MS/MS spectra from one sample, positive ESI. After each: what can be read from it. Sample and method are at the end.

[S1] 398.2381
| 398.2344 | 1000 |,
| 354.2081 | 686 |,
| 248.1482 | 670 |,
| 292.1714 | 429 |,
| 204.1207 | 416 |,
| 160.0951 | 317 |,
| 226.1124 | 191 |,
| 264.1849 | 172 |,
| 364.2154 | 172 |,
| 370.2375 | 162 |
Composition C17H36NO9+; not identified further. This scan alone may not settle the call. tR 2.4 min.

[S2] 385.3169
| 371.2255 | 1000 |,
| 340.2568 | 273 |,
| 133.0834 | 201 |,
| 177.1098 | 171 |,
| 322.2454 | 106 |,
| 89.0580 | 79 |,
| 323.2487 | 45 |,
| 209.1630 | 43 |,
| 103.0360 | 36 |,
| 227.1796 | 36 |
Neutral losses: C2H7N to 340.2568. Small ions: 89.0580 C4H9O2+. Formula: undetermined. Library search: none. tR 2.5 min.

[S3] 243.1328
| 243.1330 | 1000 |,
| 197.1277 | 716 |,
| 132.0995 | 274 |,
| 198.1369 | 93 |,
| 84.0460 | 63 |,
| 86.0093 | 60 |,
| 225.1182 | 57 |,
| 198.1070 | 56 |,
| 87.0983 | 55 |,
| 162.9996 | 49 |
Likely formula C11H18N2O4 ([M+H]+, ion C11H19N2O4+). This scan alone may not settle the call. tR 2.4 min.
Structure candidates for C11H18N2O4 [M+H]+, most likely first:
  Pyroglutamylleucine, CC(C)CC(NC(=O)C1CCC(=O)N1)C(=O)O: 0.36
  PyroglutamylIsoleucine, CCC(C)C(NC(=O)C1CCC(=O)N1)C(=O)O: 0.17
  2-[(5-oxopyrrolidine-2-carbonyl)amino]hexanoic acid, CCCCC(NC(=O)C1CCC(=O)N1)C(=O)O: 0.10
  not listed: 0.37
Peak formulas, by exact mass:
  m/z 243.1330 C11H19N2O4+ (precursor)
  m/z 197.1277 C10H17N2O2+ loss of CH2O2
  m/z 84.0460 C4H6NO+ loss of C7H13NO3

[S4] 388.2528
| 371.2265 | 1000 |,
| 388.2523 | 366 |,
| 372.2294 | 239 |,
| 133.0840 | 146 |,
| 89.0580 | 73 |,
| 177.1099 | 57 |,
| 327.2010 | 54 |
Likely Octaethylene glycol, OCCOCCOCCOCCOCCOCCOCCOCCO (C16H34O9, [M+NH4]+). tR 2.4 min.
Structure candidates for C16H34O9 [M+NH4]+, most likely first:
  Octaethylene glycol, OCCOCCOCCOCCOCCOCCOCCOCCO: 0.87
  not listed: 0.13
Peak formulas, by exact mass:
  m/z 388.2523 C16H38NO9+ (precursor)
  m/z 371.2265 C16H35O9+ loss of NH3
  m/z 327.2010 C14H31O8+ (piece *OCCOCCOCCOCCOCCOCCOCCO)
  m/z 177.1099 C8H17O4+ (piece *CCOCCOCCOCCO)
  m/z 133.0840 C6H13O3+ (piece *CCOCCOCCO)
  m/z 89.0580 C4H9O2+ (piece *CCOCCO)

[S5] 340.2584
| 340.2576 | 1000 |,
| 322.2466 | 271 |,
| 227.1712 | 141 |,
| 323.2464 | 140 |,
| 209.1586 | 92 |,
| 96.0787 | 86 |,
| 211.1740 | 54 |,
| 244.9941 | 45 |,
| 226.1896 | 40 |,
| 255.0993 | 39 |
Ion formula probably C18H34N3O3+. This scan alone may not settle the call. tR 2.4 min.

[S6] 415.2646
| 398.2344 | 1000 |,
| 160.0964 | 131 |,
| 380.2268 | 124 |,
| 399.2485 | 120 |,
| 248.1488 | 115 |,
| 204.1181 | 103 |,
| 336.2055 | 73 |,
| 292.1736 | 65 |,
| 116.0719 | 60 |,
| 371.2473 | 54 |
Ion formula probably C17H39N2O9+. Another ion of the same compound would help confirm this. tR 2.4 min.
Peak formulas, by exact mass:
  m/z 398.2344 C17H36NO9+ loss of NH3
  m/z 380.2268 C17H34NO8+ loss of H2O + NH3
  m/z 160.0964 C7H14NO3+
  m/z 116.0719 C5H10NO2+

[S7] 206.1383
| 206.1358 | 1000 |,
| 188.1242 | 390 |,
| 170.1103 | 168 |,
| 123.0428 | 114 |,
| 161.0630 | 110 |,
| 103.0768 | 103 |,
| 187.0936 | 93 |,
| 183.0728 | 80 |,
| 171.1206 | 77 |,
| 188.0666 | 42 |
Composition C9H20NO4+; not identified further. This scan alone may not settle the call. tR 2.4 min.

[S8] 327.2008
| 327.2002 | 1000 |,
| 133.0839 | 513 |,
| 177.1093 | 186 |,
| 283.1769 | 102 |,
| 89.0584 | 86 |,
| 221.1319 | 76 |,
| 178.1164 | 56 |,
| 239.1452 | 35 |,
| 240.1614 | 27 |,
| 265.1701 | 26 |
Likely heptaethylene glycol, OCCOCCOCCOCCOCCOCCOCCO (C14H30O8, [M+H]+). Class: Organooxygen compounds. This scan alone may not settle the call. tR 2.3 min.
Structure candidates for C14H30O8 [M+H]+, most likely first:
  heptaethylene glycol, OCCOCCOCCOCCOCCOCCOCCO: 0.78
  COCCOCOCCOCCOCCOCOCCOC: 0.05
  not listed: 0.17
Peak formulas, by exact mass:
  m/z 327.2002 C14H31O8+ (precursor)
  m/z 283.1769 C12H27O7+ loss of C2H4O
  m/z 133.0839 C6H13O3+ (piece *CCOCCOCCO)
  m/z 89.0584 C4H9O2+ (piece *CCOCCO)

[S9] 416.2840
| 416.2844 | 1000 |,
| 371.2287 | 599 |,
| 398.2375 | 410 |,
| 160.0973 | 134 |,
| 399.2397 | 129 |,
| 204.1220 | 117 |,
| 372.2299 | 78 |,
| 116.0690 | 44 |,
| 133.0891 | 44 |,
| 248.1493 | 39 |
Neutral losses: C2H7N to 371.2287. Small ions: 116.0690 C5H10NO2+. Formula: undetermined. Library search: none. tR 2.4 min.

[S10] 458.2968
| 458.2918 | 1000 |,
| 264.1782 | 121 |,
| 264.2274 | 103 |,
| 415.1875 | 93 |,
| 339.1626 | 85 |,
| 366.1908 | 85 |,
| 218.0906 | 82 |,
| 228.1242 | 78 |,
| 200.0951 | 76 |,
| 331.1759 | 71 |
Ion formula probably C20H44NO10+. This scan alone may not settle the call. tR 2.2 min.

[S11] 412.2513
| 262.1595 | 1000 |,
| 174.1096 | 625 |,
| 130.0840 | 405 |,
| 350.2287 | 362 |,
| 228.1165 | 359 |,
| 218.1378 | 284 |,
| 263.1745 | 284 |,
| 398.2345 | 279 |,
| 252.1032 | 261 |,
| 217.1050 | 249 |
Composition C18H38NO9+; not identified further. Another ion of the same compound would help confirm this. tR 2.4 min.

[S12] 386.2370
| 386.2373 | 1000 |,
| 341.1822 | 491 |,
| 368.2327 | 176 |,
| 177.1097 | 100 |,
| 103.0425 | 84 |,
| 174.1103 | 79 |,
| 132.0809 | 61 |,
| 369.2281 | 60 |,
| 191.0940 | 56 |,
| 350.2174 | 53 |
Ion formula probably C20H33N3NaO3+. This scan alone may not settle the call. tR 2.4 min.
Peak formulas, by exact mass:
  m/z 386.2373 C20H33N3NaO3+ (precursor)
  m/z 368.2327 C20H31N3NaO2+ loss of H2O
  m/z 341.1822 C18H26N2NaO3+ loss of C2H7N
  m/z 174.1103 C8H16NO3+
  m/z 132.0809 C9H10N+

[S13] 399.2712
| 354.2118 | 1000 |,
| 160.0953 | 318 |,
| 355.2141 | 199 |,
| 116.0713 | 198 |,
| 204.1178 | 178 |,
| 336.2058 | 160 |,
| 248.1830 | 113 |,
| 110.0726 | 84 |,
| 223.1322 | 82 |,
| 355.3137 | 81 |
Neutral losses: C2H7N to 354.2118. Small ions: 116.0713 C5H10NO2+. Formula: undetermined. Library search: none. tR 2.2 min.

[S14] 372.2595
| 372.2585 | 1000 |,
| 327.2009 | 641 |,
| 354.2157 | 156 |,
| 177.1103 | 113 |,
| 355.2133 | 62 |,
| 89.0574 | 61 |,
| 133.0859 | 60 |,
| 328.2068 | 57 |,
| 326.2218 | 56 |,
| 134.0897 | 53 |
Neutral losses: C2H7N to 327.2009. Formula: undetermined. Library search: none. tR 2.3 min.

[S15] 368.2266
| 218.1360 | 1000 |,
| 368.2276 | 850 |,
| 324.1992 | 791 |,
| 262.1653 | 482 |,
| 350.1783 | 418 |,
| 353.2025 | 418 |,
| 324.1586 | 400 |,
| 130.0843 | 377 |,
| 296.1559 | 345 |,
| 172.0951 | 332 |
Tentatively heptaethylene glycol, OCCOCCOCCOCCOCCOCCOCCO (C14H30O8, [M+CH3CN+H]+). Another ion of the same compound would help confirm this. tR 2.3 min.
Peak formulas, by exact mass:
  m/z 368.2276 C16H34NO8+ (precursor)
  m/z 324.1992 C14H30NO7+ loss of C2H4O
  m/z 262.1653 C12H24NO5+ loss of C4H10O3
  m/z 218.1360 C10H20NO4+ loss of C6H14O4
  m/z 172.0951 C8H14NO3+ loss of C8H20O5
  m/z 130.0843 C6H12NO2+

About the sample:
Sample origin: Homo sapiens
Instrument: maXis
Preparation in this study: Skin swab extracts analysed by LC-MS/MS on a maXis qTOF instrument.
Run details: material: skin swab extract
Study: skin swabs
Accession: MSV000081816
